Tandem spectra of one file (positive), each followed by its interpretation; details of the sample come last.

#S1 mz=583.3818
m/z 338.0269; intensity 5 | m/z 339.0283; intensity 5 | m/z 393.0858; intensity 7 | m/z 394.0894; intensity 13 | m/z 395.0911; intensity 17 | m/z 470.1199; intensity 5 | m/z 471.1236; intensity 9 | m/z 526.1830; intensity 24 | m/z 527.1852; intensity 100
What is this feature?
Best ion formula, uncertain: C33H51N4O5+. Another ion of the same compound would help confirm this. Retention 1373 s.

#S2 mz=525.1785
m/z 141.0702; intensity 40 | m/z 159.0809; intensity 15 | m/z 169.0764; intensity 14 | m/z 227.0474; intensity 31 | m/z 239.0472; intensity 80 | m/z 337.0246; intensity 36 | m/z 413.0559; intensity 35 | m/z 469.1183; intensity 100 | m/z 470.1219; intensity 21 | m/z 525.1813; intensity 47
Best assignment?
C25H35O8P2+; most likely C25H34O8P2 as [M+H]+. No structure assigned. Retention 1375 s.
Structure candidates for C25H34O8P2 [M+H]+, most likely first: CC(C)(C)c1ccc(OP2(=O)OCC3(CO2)COP(=O)(Oc2ccc(C(C)(C)C)cc2)OC3)cc1 (in silico): 0.12 | CC(C)(C)c1ccccc1OP1(=O)OCC2(CO1)COP(=O)(Oc1ccccc1C(C)(C)C)OC2 (in silico): 0.05 | other: 0.83
Peak assignments: 141.0702 = C11H9+ | 159.0809 = C11H11O+ | 227.0474 = C10H12O4P+ | 239.0472 = C11H12O4P+ | 337.0246 = C11H15O8P2+ | 413.0559 = C17H19O8P2+ | 469.1183 = C21H27O8P2+ | 525.1813 = C25H35O8P2+ precursor

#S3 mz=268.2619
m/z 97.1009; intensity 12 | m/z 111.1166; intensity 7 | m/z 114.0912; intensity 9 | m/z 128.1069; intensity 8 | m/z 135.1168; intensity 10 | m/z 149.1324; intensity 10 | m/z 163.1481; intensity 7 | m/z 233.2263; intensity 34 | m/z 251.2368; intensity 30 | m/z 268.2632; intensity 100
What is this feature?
Probably FA 17:1 amide, C17H33NO, as [M+H]+. Retention 1376 s.
Peak assignments: 97.1009 = C7H13+ | 111.1166 = C8H15+ | 114.0912 = C6H12NO+ | 128.1069 = C7H14NO+ | 135.1168 = C10H15+ | 233.2263 = C17H29+ | 251.2368 = C17H31O+ | 268.2632 = C17H34NO+ precursor

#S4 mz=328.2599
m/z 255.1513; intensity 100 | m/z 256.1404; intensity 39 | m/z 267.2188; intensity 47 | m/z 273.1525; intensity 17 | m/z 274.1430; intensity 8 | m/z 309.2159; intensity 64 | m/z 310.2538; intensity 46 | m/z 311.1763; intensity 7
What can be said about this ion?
Ion formula C20H35NNaO+; adduct and structure open. Another ion of the same compound would help confirm this. Some main peaks are unassigned, so the spectrum may be mixed. Retention 1383 s.

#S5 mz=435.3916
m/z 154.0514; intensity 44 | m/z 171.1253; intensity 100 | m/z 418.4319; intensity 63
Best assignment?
Best ion formula, uncertain: C27H51N2O2+. A better scan would help confirm this. Retention 1390 s.

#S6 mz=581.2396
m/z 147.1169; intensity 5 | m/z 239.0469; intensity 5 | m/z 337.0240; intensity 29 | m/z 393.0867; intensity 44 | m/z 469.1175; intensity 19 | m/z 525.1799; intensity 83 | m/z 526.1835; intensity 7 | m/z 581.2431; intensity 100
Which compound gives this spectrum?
Neutral losses: C4H8 to 525.1799. Fragments with one fitting formula: 147.1169 C11H15+. Retention 1393 s.

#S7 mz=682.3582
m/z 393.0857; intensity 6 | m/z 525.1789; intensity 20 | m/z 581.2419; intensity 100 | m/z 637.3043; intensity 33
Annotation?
Neutral losses: C2H7N to 637.3043. Tentative formulas, best first: C35H56NO10S+ (score 0.60, explains 100%). Under C35H56NO10S+: peaks explained: 637.3043 C33H49O10S+, 581.2419 C29H41O10S+, 525.1789 C25H33O10S+, 393.0857 C15H21O10S+. Retention 1396 s.

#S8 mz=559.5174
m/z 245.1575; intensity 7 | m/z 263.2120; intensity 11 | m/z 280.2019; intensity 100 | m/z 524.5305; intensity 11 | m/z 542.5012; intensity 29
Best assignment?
Ion formula C36H67N2O2+; adduct and structure open. A better scan would help confirm this. Some main peaks are unassigned, so the spectrum may be mixed. Retention 1402 s.

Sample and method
Species: Homo sapiens
Mass spectrometer: LTQ Orbitrap Velos
Treatment: MERS-CoV delta35 mutant infection
Method: lipidomics, positive mode
Material: Calu-3 2B4 cells
Time: 7 hours
Data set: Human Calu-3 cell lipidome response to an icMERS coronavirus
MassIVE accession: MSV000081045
